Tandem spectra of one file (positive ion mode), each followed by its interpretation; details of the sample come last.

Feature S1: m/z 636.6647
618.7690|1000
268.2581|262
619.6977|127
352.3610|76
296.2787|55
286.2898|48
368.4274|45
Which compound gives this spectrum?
Best ion formula, uncertain: C42H86NO2+. Much of the strong signal is not assigned to this ion. Observed at 67.4 min.

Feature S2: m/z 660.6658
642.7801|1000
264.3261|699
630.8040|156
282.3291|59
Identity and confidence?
Ion formula C44H86NO2+; adduct and structure open. A better scan would help confirm this. Much of the strong signal is not assigned to this ion. Observed at 67.4 min.

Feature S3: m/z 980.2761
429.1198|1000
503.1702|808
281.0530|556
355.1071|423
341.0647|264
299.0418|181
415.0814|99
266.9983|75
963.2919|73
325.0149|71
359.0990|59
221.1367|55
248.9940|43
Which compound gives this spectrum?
Likely siloxane background ion. A better scan would help confirm this. Confidence 0.93. Observed at 67.7 min.

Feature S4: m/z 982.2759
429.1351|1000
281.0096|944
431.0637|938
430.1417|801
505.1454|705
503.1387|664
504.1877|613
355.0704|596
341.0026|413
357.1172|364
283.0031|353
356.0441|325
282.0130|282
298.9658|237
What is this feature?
Likely siloxane background ion. A better scan would help confirm this. Confidence 0.93. Observed at 67.7 min.

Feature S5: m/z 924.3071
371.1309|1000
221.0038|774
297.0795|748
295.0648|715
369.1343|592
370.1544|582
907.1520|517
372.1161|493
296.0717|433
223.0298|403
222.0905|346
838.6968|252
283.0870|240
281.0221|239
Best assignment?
Likely siloxane background ion. A better scan would help confirm this. Confidence 0.93. Observed at 67.7 min.

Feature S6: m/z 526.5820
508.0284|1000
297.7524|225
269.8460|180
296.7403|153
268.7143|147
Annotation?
Likely inorganic or metal-containing ion. Confidence 0.65. Observed at 67.8 min.

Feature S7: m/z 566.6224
267.2680|1000 [C18H35O+]
520.5805|993 [C36H74N+ (loss of C2H6O)]
566.6296|952 [C38H80NO+ precursor]
97.1009|867 [C7H13+]
370.3673|792
111.1166|656 [C8H15+]
352.3567|575
300.3258|411 [C19H42NO+]
125.1324|346 [C9H17+]
282.3148|322 [C19H40N+]
300.2886|215
310.3092|200
548.5740|180
95.0855|179 [C7H11+]
Annotation?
Likely formula C38H79NO ([M+H]+, ion C38H80NO+). Confidence 0.74. Observed at 67.8 min.
Ranked candidates for C38H79NO [M+H]+: CCCCCCCCCCCCCCCCCCC[NH+]([O-])CCCCCCCCCCCCCCCCCCC (in silico) (11%) | none of these (89%)

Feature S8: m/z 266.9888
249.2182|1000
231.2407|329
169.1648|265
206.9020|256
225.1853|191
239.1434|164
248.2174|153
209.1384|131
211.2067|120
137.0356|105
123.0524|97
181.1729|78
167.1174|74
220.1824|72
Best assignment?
Likely inorganic or metal-containing ion. A better scan would help confirm this. Confidence 0.78. Observed at 68.0 min.

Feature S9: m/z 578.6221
578.6234|1000 [C39H80NO+ precursor]
326.3419|148 [C21H44NO+]
270.2792|84 [C17H36NO+]
327.3451|28
340.3575|27 [C22H46NO+]
284.2949|25 [C18H38NO+]
312.3260|19 [C20H42NO+]
256.2637|17 [C16H34NO+]
271.2825|13
298.3104|7 [C19H40NO+]
Best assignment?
Tentatively N-octadecylhenicosanamide, CCCCCCCCCCCCCCCCCCCCC(=O)NCCCCCCCCCCCCCCCCCC or a related isomer (C39H79NO, [M+H]+). Confidence 0.53. Observed at 68.0 min.
Ranked candidates for C39H79NO [M+H]+: N-octadecylhenicosanamide, CCCCCCCCCCCCCCCCCCCCC(=O)NCCCCCCCCCCCCCCCCCC (24%) | CCCCCCCCCCCCCCCCCCCCCC(=O)NCCCCCCCCCCCCCCCCC (in silico) (3%) | CCCCCCCCCCCCCCCCCCCCCCNC(=O)CCCCCCCCCCCCCCCC (in silico) (3%) | none of these (70%)

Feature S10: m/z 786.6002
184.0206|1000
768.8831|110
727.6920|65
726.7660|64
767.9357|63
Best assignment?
Best ion formula, uncertain: C44H85NO8P+. Observed at 68.1 min.

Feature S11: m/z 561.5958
561.5964|1000 [C39H77O+ precursor]
123.1167|401 [C9H15+]
109.1010|332 [C8H13+]
137.1324|232 [C10H17+]
95.0852|216 [C7H11+]
97.1008|205 [C7H13+]
151.1481|186 [C11H19+]
111.1166|171 [C8H15+]
165.1637|157 [C12H21+]
306.3156|117
125.1323|99 [C9H17+]
99.0802|86 [C6H11O+]
183.1741|63 [C12H23O+]
339.3804|58
Annotation?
Best ion formula, uncertain: C39H77O+. Confidence 0.57. Observed at 68.3 min.
Ranked candidates for C39H76O [M+H]+: nonatriacont-30-en-2-one, CCCCCCCCC=CCCCCCCCCCCCCCCCCCCCCCCCCCCCC(C)=O (35%) | none of these (65%)

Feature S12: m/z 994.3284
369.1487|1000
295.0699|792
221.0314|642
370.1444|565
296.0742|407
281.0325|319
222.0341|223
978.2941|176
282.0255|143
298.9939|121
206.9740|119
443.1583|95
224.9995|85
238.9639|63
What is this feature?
Likely siloxane background ion. A better scan would help confirm this. Confidence 0.93. Observed at 68.4 min.

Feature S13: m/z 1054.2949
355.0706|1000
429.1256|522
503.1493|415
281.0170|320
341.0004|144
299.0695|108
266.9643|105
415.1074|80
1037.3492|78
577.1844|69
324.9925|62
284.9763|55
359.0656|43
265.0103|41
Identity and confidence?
Likely siloxane background ion. A better scan would help confirm this. Confidence 0.93. Observed at 68.5 min.

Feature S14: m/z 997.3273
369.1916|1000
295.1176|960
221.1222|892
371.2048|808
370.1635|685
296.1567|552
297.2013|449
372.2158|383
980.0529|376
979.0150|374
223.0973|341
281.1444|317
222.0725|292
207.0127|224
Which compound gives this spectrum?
Likely siloxane background ion. A better scan would help confirm this. Confidence 0.93. Observed at 68.5 min.

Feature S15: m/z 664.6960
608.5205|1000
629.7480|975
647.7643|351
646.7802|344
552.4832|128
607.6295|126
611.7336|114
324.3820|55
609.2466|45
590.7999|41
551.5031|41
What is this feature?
Best ion formula, uncertain: C44H90NO2+. A better scan would help confirm this. Much of the strong signal is not assigned to this ion. Observed at 68.6 min.

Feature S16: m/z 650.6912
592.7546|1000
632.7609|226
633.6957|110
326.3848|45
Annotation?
Likely inorganic or metal-containing ion. A better scan would help confirm this. Confidence 0.78. Observed at 68.7 min.

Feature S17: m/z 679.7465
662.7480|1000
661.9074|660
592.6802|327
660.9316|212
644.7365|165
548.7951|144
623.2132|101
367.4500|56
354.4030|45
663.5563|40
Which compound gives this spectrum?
Likely inorganic or metal-containing ion. Confidence 0.65. Observed at 68.8 min.

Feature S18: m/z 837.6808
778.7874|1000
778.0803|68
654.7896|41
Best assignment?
Ion formula C47H95N2NaO6P+; adduct and structure open. A better scan would help confirm this. Much of the strong signal is not assigned to this ion. Observed at 68.8 min.

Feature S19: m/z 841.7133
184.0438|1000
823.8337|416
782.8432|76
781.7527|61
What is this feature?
Probably SM 44:2;O2, C49H97N2O6P, as [M+H]+. A better scan would help confirm this. Confidence 0.85. Observed at 68.8 min.

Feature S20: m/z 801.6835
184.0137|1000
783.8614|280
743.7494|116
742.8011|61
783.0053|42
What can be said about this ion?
Best ion formula, uncertain: C46H94N2O6P+. Confidence 0.63. Observed at 68.9 min.

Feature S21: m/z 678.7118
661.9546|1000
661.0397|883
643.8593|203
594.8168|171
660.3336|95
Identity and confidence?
Best ion formula, uncertain: C45H92NO2+. A better scan would help confirm this. Observed at 68.9 min.

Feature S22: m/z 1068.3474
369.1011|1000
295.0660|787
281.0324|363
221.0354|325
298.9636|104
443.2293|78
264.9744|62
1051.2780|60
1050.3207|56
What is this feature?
Likely siloxane background ion. A better scan would help confirm this. Confidence 0.93. Observed at 69.1 min.

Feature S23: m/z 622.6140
622.6126|1000 [C40H80NO3+ precursor]
282.3157|314 [C19H40N+]
267.2683|293 [C18H35O+]
323.3310|256 [C22H43O+]
370.3317|134 [C22H44NO3+]
324.3302|46
103.0388|44 [C4H7O3+]
283.3189|40
604.5988|31
268.2720|31
298.3106|20 [C19H40NO+]
371.3351|20
296.3309|17 [C20H42N+]
398.3627|17 [C24H48NO3+]
Annotation?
Best ion formula, uncertain: C40H80NO3+. A better scan would help confirm this. Confidence 0.75. Observed at 69.2 min.

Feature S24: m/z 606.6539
606.6553|1000 [C41H84NO+ precursor]
284.2948|128 [C18H38NO+]
340.3574|118 [C22H46NO+]
326.3419|9 [C21H44NO+]
298.3106|9 [C19H40NO+]
312.3257|5 [C20H42NO+]
What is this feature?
Best ion formula, uncertain: C41H84NO+. Confidence 0.67. Observed at 69.3 min.
Ranked candidates for C41H83NO [M+H]+: CCCCCCCCCCCCCCCCCCCCCC(=O)NCCCCCCCCCCCCCCCCCCC (in silico) (7%) | CCCCCCCCCCCCCCCCCCCCCCCNC(=O)CCCCCCCCCCCCCCCCC (in silico) (5%) | none of these (88%)

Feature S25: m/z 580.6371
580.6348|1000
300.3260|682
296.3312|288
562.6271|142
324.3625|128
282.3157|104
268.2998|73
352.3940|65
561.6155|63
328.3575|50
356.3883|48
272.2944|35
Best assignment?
Neutral losses: H2O to 562.6271. Candidate ion formulas, none certain: C39H82NO+ (80% of fragment height). If right, neutral C39H81NO, [M+H]+. Under C39H82NO+: assigned ions: 562.6271 C39H80N+, 356.3883 C23H50NO+, 352.3940 C24H50N+, 328.3575 C21H46NO+, 324.3625 C22H46N+, 300.3260 C19H42NO+, 296.3312 C20H42N+, 282.3157 C19H40N+, 272.2944 C17H38NO+, 268.2998 C18H38N+. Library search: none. Observed at 69.4 min.

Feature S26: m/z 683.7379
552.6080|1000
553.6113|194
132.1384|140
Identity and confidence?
Likely inorganic or metal-containing ion. Confidence 0.80. Observed at 69.6 min.

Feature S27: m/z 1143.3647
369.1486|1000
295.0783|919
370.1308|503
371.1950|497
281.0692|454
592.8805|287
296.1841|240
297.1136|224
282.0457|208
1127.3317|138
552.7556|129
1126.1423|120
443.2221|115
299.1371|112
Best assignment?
Likely siloxane background ion. A better scan would help confirm this. Confidence 0.91. Observed at 69.6 min.

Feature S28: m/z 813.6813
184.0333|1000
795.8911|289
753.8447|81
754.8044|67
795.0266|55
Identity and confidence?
Best ion formula, uncertain: C47H94N2O6P+. A better scan would help confirm this. Much of the strong signal is not assigned to this ion. Observed at 69.8 min.

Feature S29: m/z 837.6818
654.6154|1000
778.6074|429 [C44H86NNaO6P+ (loss of C3H9N)]
146.9818|101 [C2H5NaO4P+]
837.6854|43 [C47H95N2NaO6P+ precursor]
Which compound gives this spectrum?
Probably SM 42:1;O2, C47H95N2O6P, as [M+Na]+. Confidence 0.83. Observed at 69.9 min.

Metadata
Organism or sample type: Homo sapiens
Acquired on: LTQ Orbitrap Velos
This injection: method: lipidomics LC-MS/MS, positive mode, HSS T3, LTQ Orbitrap Velos; time: 0 h; treatment: mock infection (no virus); material: primary lung fibroblasts
Data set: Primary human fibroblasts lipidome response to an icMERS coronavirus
